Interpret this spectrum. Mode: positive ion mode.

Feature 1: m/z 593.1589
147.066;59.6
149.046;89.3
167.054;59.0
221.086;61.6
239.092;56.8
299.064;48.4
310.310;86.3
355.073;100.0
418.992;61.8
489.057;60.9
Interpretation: Reads as siloxane background ion. Retention 495 s.

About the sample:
Organism: Eggerthella sinensis
Instrument: maXis
Preparation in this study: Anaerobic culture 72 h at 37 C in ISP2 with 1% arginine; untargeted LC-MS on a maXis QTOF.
This injection: setting: anaerobic, 37 C; medium: ISP2 with 1% arginine; method: maXis; strain: DSM16107; time: 72 h
Dataset: UCSF E lenta cultures of 30 isolates
MassIVE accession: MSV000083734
